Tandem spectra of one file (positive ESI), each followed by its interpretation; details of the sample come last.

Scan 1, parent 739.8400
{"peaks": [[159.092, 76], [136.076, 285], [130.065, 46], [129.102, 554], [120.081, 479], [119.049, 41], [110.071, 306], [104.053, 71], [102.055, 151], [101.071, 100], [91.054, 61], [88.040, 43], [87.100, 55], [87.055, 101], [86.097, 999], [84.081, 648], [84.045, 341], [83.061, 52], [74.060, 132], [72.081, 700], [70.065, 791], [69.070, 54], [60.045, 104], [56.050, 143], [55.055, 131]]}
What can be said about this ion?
Small ions: 159.092 C10H11N2+, 136.076 C8H10NO+, 129.102 C6H13N2O+, 120.081 C8H10N+, 110.071 C5H8N3+, 102.055 C4H8NO2+, 101.071 C4H9N2O+, 91.054 C7H7+, 87.055 C3H7N2O+, 86.097 C5H12N+, 84.081 C5H10N+, 84.045 C4H6NO+, 83.061 C4H7N2+, 74.060 C3H8NO+, 72.081 C4H10N+, 70.065 C4H8N+, 69.070 C5H9+, 60.045 C2H6NO+, 56.050 C3H6N+, 55.055 C4H7+. tR 265 s.

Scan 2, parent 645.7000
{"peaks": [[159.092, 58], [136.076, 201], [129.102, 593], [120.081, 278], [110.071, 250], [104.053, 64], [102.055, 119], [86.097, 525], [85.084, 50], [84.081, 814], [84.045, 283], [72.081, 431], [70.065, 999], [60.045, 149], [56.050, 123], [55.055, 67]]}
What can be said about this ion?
Small ions: 159.092 C10H11N2+, 136.076 C8H10NO+, 129.102 C6H13N2O+, 120.081 C8H10N+, 110.071 C5H8N3+, 102.055 C4H8NO2+, 86.097 C5H12N+, 84.081 C5H10N+, 84.045 C4H6NO+, 72.081 C4H10N+, 70.065 C4H8N+, 60.045 C2H6NO+, 56.050 C3H6N+, 55.055 C4H7+. tR 211 s.

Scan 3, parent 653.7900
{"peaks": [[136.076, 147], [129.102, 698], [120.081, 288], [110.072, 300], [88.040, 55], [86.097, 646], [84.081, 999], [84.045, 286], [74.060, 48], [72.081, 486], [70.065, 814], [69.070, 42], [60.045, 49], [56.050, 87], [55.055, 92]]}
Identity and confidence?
Small ions: 136.076 C8H10NO+, 129.102 C6H13N2O+, 120.081 C8H10N+, 110.072 C5H8N3+, 88.040 C3H6NO2+, 86.097 C5H12N+, 84.081 C5H10N+, 84.045 C4H6NO+, 72.081 C4H10N+, 70.065 C4H8N+, 56.050 C3H6N+, 55.055 C4H7+. tR 208 s.

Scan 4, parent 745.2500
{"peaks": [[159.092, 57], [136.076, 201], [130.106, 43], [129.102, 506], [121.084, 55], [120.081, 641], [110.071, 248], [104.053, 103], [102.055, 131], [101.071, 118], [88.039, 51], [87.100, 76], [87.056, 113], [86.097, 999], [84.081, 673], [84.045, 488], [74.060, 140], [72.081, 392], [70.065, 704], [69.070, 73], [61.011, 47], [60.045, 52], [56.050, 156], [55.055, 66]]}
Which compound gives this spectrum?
Small ions: 159.092 C10H11N2+, 136.076 C8H10NO+, 129.102 C6H13N2O+, 120.081 C8H10N+, 110.071 C5H8N3+, 102.055 C4H8NO2+, 101.071 C4H9N2O+, 88.039 C3H6NO2+, 87.056 C3H7N2O+, 86.097 C5H12N+, 84.081 C5H10N+, 84.045 C4H6NO+, 74.060 C3H8NO+, 72.081 C4H10N+, 70.065 C4H8N+, 69.070 C5H9+, 60.045 C2H6NO+, 56.050 C3H6N+, 55.055 C4H7+. tR 258 s.

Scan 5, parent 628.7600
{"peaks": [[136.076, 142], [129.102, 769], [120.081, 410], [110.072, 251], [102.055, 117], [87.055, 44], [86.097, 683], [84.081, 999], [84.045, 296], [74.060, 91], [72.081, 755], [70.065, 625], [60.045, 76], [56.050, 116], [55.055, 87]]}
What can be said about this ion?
Small ions: 136.076 C8H10NO+, 129.102 C6H13N2O+, 120.081 C8H10N+, 110.072 C5H8N3+, 102.055 C4H8NO2+, 86.097 C5H12N+, 84.081 C5H10N+, 84.045 C4H6NO+, 74.060 C3H8NO+, 72.081 C4H10N+, 70.065 C4H8N+, 60.045 C2H6NO+, 56.050 C3H6N+, 55.055 C4H7+. tR 223 s.

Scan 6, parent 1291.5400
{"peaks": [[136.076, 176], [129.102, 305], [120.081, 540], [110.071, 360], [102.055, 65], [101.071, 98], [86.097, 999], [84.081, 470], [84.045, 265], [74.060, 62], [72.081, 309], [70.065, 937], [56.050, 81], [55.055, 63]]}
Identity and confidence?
Small ions: 136.076 C8H10NO+, 129.102 C6H13N2O+, 120.081 C8H10N+, 110.071 C5H8N3+, 102.055 C4H8NO2+, 101.071 C4H9N2O+, 86.097 C5H12N+, 84.081 C5H10N+, 84.045 C4H6NO+, 74.060 C3H8NO+, 72.081 C4H10N+, 70.065 C4H8N+, 56.050 C3H6N+, 55.055 C4H7+. tR 277 s.

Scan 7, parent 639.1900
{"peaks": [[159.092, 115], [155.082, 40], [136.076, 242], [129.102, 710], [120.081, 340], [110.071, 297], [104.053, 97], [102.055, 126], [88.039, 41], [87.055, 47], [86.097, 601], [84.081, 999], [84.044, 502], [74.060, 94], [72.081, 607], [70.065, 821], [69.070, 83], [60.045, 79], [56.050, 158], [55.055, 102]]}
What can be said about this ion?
Small ions: 159.092 C10H11N2+, 136.076 C8H10NO+, 129.102 C6H13N2O+, 120.081 C8H10N+, 110.071 C5H8N3+, 102.055 C4H8NO2+, 86.097 C5H12N+, 84.081 C5H10N+, 84.044 C4H6NO+, 74.060 C3H8NO+, 72.081 C4H10N+, 70.065 C4H8N+, 69.070 C5H9+, 60.045 C2H6NO+, 56.050 C3H6N+, 55.055 C4H7+. tR 238 s.

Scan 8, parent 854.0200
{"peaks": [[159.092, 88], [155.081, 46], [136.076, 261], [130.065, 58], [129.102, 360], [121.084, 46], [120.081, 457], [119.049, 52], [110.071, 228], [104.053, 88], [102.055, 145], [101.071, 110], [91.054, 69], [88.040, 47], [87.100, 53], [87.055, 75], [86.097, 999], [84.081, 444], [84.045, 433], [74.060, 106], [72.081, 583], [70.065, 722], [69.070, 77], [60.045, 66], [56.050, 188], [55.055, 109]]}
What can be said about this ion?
Small ions: 159.092 C10H11N2+, 136.076 C8H10NO+, 130.065 C9H8N+, 129.102 C6H13N2O+, 120.081 C8H10N+, 110.071 C5H8N3+, 102.055 C4H8NO2+, 101.071 C4H9N2O+, 91.054 C7H7+, 87.055 C3H7N2O+, 86.097 C5H12N+, 84.081 C5H10N+, 84.045 C4H6NO+, 74.060 C3H8NO+, 72.081 C4H10N+, 70.065 C4H8N+, 69.070 C5H9+, 60.045 C2H6NO+, 56.050 C3H6N+, 55.055 C4H7+. tR 309 s.

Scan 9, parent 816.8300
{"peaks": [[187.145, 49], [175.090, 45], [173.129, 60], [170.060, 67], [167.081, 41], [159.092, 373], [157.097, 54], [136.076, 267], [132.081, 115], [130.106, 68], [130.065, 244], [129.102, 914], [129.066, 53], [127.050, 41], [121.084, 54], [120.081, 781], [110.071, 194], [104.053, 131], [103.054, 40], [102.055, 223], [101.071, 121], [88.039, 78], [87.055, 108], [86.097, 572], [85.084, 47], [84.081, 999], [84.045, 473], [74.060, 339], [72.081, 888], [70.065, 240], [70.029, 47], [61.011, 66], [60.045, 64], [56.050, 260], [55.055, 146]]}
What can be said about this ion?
Small ions: 173.129 C8H17N2O2+, 159.092 C10H11N2+, 157.097 C7H13N2O2+, 136.076 C8H10NO+, 132.081 C9H10N+, 130.065 C9H8N+, 129.102 C6H13N2O+, 129.066 C5H9N2O2+, 120.081 C8H10N+, 110.071 C5H8N3+, 102.055 C4H8NO2+, 101.071 C4H9N2O+, 88.039 C3H6NO2+, 87.055 C3H7N2O+, 86.097 C5H12N+, 84.081 C5H10N+, 84.045 C4H6NO+, 74.060 C3H8NO+, 72.081 C4H10N+, 70.065 C4H8N+, 60.045 C2H6NO+, 56.050 C3H6N+, 55.055 C4H7+. tR 236 s.

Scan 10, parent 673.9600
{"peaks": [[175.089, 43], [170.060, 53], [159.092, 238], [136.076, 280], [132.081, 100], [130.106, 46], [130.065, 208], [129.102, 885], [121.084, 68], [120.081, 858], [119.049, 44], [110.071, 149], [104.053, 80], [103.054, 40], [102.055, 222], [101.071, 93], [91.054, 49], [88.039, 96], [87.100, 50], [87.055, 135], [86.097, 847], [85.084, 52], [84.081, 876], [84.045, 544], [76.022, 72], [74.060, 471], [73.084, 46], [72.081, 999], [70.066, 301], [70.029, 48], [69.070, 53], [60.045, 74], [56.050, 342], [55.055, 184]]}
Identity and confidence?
Small ions: 159.092 C10H11N2+, 136.076 C8H10NO+, 132.081 C9H10N+, 130.065 C9H8N+, 129.102 C6H13N2O+, 120.081 C8H10N+, 110.071 C5H8N3+, 102.055 C4H8NO2+, 101.071 C4H9N2O+, 88.039 C3H6NO2+, 87.055 C3H7N2O+, 86.097 C5H12N+, 84.081 C5H10N+, 84.045 C4H6NO+, 74.060 C3H8NO+, 72.081 C4H10N+, 70.066 C4H8N+, 69.070 C5H9+, 60.045 C2H6NO+, 56.050 C3H6N+, 55.055 C4H7+. tR 237 s.

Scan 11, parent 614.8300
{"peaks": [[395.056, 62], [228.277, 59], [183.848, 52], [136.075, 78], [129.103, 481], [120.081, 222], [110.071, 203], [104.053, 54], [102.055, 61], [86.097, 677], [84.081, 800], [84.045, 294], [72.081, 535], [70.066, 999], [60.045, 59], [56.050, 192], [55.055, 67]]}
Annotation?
Small ions: 129.103 C6H13N2O+, 120.081 C8H10N+, 110.071 C5H8N3+, 102.055 C4H8NO2+, 86.097 C5H12N+, 84.081 C5H10N+, 84.045 C4H6NO+, 72.081 C4H10N+, 70.066 C4H8N+, 60.045 C2H6NO+, 56.050 C3H6N+, 55.055 C4H7+. tR 207 s.

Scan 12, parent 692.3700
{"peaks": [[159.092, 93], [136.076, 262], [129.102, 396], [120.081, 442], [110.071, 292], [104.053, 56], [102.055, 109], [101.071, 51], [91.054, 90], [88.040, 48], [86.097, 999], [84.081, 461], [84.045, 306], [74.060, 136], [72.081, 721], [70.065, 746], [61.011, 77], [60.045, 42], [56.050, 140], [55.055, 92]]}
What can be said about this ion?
Small ions: 159.092 C10H11N2+, 136.076 C8H10NO+, 129.102 C6H13N2O+, 120.081 C8H10N+, 110.071 C5H8N3+, 102.055 C4H8NO2+, 101.071 C4H9N2O+, 91.054 C7H7+, 86.097 C5H12N+, 84.081 C5H10N+, 84.045 C4H6NO+, 74.060 C3H8NO+, 72.081 C4H10N+, 70.065 C4H8N+, 56.050 C3H6N+, 55.055 C4H7+. tR 292 s.

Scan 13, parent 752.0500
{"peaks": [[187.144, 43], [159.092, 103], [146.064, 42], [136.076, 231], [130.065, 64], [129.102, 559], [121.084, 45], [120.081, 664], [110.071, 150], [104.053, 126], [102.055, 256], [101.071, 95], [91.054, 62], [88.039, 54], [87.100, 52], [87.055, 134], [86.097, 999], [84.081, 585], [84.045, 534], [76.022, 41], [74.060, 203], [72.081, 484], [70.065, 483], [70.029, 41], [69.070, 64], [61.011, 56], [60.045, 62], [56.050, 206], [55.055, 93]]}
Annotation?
Small ions: 159.092 C10H11N2+, 136.076 C8H10NO+, 130.065 C9H8N+, 129.102 C6H13N2O+, 120.081 C8H10N+, 110.071 C5H8N3+, 102.055 C4H8NO2+, 101.071 C4H9N2O+, 91.054 C7H7+, 88.039 C3H6NO2+, 87.055 C3H7N2O+, 86.097 C5H12N+, 84.081 C5H10N+, 84.045 C4H6NO+, 74.060 C3H8NO+, 72.081 C4H10N+, 70.065 C4H8N+, 69.070 C5H9+, 60.045 C2H6NO+, 56.050 C3H6N+, 55.055 C4H7+. tR 257 s.

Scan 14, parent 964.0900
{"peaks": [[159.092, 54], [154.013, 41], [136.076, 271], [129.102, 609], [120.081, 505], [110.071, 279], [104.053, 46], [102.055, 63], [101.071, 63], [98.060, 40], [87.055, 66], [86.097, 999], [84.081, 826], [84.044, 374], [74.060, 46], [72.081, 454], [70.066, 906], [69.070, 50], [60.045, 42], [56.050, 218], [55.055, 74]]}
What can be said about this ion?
Small ions: 159.092 C10H11N2+, 136.076 C8H10NO+, 129.102 C6H13N2O+, 120.081 C8H10N+, 110.071 C5H8N3+, 102.055 C4H8NO2+, 101.071 C4H9N2O+, 87.055 C3H7N2O+, 86.097 C5H12N+, 84.081 C5H10N+, 84.044 C4H6NO+, 72.081 C4H10N+, 70.066 C4H8N+, 69.070 C5H9+, 56.050 C3H6N+, 55.055 C4H7+. tR 252 s.

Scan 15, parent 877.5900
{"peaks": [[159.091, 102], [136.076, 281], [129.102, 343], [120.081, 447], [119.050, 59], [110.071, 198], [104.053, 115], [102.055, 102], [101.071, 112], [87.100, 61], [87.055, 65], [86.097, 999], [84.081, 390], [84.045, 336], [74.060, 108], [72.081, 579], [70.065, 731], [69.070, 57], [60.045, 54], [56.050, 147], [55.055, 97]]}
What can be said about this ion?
Small ions: 159.091 C10H11N2+, 136.076 C8H10NO+, 129.102 C6H13N2O+, 120.081 C8H10N+, 110.071 C5H8N3+, 102.055 C4H8NO2+, 101.071 C4H9N2O+, 87.055 C3H7N2O+, 86.097 C5H12N+, 84.081 C5H10N+, 84.045 C4H6NO+, 74.060 C3H8NO+, 72.081 C4H10N+, 70.065 C4H8N+, 69.070 C5H9+, 60.045 C2H6NO+, 56.050 C3H6N+, 55.055 C4H7+. tR 319 s.

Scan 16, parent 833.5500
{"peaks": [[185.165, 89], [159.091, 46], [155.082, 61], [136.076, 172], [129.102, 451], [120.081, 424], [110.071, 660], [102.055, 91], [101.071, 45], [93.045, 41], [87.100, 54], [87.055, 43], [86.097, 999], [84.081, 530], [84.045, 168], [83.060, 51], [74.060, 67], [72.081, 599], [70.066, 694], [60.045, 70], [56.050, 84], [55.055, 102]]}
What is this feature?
Small ions: 155.082 C7H11N2O2+, 136.076 C8H10NO+, 129.102 C6H13N2O+, 120.081 C8H10N+, 110.071 C5H8N3+, 102.055 C4H8NO2+, 86.097 C5H12N+, 84.081 C5H10N+, 84.045 C4H6NO+, 83.060 C4H7N2+, 74.060 C3H8NO+, 72.081 C4H10N+, 70.066 C4H8N+, 60.045 C2H6NO+, 56.050 C3H6N+, 55.055 C4H7+. tR 266 s.

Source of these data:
Organism: Mus musculus
MS platform: Q Exactive
Study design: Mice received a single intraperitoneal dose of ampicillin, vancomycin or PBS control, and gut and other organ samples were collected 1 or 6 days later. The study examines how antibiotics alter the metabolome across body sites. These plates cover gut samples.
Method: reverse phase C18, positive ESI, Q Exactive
Extract: methanol-water (1:1)
Material: duodenum
Data set: ABX 3D Mouse Plates 1-16
